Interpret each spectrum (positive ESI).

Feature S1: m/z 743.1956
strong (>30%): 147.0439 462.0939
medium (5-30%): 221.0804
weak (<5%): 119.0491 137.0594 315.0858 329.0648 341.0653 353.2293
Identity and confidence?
Tentative composition C39H35O15+. RT = 12.5 min.
Assigned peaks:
m/z 119.0491 C8H7O+
m/z 147.0439 C9H7O2+
m/z 221.0804 C12H13O4+
m/z 315.0858 C17H15O6+
m/z 462.0939 C25H18O9+•

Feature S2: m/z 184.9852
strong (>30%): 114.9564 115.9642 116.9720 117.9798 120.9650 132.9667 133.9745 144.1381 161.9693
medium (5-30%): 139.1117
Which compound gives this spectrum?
Reads as inorganic or metal-containing ion. RT = 12.6 min

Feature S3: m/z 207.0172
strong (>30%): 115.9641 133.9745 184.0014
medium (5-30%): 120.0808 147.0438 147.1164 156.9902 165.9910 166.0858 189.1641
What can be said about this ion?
Not annotated. RT = 12.6 min

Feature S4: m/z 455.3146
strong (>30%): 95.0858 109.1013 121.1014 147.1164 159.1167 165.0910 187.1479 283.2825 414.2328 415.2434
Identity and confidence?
Tentative composition C29H43O4+. This spectrum alone may not be enough to confirm it. RT = 12.6 min.
Assigned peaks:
m/z 95.0858 C7H11+
m/z 109.1013 C8H13+
m/z 121.1014 C9H13+
m/z 147.1164 C11H15+
m/z 159.1167 C12H15+
m/z 165.0910 C10H13O2+
m/z 187.1479 C14H19+

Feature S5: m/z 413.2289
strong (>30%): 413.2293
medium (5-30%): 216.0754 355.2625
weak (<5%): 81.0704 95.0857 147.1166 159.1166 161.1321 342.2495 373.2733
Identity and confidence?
Small ions: 161.1321 C12H17+, 159.1166 C12H15+, 147.1166 C11H15+, 95.0857 C7H11+. RT = 12.6 min

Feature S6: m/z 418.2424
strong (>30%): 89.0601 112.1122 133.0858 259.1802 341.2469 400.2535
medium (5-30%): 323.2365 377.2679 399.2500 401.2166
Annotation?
Tentative composition C20H36NO8+. RT = 12.6 min.
Assigned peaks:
m/z 89.0601 C4H9O2+
m/z 112.1122 C7H14N+
m/z 133.0858 C6H13O3+
m/z 401.2166 C20H33O8+ loss of NH3

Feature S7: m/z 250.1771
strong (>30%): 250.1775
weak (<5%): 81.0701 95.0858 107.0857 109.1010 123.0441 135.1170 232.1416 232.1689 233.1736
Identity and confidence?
Composition C13H25NNaO2+; not identified further. Class: Fatty Acyls. Another ion of the same compound would help confirm this. RT = 12.6 min.
Assigned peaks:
m/z 81.0701 C6H9+
m/z 95.0858 C7H11+
m/z 107.0857 C8H11+
m/z 109.1010 C8H13+
m/z 135.1170 C10H15+
m/z 250.1775 precursor

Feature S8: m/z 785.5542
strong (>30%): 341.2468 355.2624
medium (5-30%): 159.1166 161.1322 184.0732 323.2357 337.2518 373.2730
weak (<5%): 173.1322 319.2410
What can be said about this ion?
Small ions: 161.1322 C12H17+, 159.1166 C12H15+. RT = 12.6 min

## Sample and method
Sample origin: Mus musculus
Sample metadata: treatment: high-fat diet
Data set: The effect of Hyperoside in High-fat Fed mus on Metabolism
Keywords: hyperin, intestinal flora, transcriptomics, metabolomics
Repository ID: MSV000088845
